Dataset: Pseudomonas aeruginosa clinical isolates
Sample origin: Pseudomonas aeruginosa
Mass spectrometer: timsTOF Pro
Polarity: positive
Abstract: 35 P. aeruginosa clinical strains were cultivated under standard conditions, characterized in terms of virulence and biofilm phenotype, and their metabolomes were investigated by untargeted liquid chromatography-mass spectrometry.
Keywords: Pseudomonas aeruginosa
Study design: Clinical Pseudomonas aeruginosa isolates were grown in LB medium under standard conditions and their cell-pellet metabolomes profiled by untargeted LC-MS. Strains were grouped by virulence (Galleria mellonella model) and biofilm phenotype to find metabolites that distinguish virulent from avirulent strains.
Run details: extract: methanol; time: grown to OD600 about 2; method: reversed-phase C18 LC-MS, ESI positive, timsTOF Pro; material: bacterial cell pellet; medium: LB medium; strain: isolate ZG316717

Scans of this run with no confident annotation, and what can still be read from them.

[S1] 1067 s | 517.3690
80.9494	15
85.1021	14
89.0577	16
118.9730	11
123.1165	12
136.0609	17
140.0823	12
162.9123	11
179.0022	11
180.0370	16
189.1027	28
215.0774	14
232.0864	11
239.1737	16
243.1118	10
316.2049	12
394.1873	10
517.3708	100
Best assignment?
Small ions: 123.1165 C9H15+, 85.1021 C6H13+. No confident formula. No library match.

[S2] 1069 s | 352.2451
61.0101	3
81.0179	100	CH5O4+
82.0225	3
94.0265	21	C3H5NNaO+
95.0341	4	C2H7O4+
108.0427	5	C4H7NNaO+
122.0582	9	C5H9NNaO+
123.0669	2
136.0737	3
150.0889	9	C7H13NNaO+
156.9531	3
164.1047	3
165.1117	15	C7H17O4+
166.1196	3
194.1159	48	C9H17NNaO2+
195.1192	7
210.1083	6
222.1506	2
Annotation?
C18H35NNaO4+; most likely C18H35NO4 as [M+Na]+. No structure assigned. Estimated probability 0.76.
Candidates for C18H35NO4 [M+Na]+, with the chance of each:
- CCCCCCCCC1OOC(CCCCCCCC(N)=O)O1 (in silico) (0.19)
- something else (0.81)

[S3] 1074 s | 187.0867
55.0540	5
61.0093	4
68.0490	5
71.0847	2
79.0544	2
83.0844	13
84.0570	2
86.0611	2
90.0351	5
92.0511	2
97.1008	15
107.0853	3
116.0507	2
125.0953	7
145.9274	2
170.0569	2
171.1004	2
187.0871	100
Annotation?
Best ion formula, uncertain: C11H11N2O+.
